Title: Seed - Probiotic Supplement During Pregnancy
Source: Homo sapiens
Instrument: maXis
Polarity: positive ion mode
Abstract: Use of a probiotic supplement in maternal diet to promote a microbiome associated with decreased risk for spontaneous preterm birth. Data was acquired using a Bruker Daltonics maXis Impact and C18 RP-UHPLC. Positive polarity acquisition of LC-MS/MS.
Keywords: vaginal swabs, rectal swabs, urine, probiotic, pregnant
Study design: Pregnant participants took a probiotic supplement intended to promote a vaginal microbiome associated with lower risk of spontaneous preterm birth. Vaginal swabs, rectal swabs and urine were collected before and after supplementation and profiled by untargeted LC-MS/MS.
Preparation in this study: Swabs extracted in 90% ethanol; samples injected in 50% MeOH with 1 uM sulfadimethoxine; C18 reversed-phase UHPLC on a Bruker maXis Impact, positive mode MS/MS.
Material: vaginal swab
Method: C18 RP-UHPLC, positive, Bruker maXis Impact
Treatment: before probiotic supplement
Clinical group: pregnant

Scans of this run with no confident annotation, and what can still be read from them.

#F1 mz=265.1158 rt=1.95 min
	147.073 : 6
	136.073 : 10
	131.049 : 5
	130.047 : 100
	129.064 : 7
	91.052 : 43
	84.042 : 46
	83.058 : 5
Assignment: Losses from the precursor: C5H7NO3 to 136.073. Ion formula C13H17N2O4+; adduct and structure open. This scan alone may not settle the call. Much of the strong signal is not assigned to this ion.

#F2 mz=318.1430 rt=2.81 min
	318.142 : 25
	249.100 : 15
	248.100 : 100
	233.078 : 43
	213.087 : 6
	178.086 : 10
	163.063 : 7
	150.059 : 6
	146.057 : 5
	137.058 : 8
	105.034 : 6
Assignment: Ion C16H20N3O4+, likely [M+H]+ of C16H19N3O4; structure open. Much of the strong signal is not assigned to this ion.

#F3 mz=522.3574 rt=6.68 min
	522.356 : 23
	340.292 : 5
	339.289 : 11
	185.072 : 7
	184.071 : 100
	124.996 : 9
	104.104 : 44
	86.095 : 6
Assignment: Ion formula C26H53NO7P+; adduct and structure open. This scan alone may not settle the call.

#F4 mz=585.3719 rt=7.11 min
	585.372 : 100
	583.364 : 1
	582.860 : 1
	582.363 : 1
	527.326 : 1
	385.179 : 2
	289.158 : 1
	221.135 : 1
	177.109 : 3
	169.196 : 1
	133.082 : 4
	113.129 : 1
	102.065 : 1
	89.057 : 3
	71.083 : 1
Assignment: Low-mass fragments fit 169.196 C12H25+, 102.065 C3H8N3O+. Formula: undetermined. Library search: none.
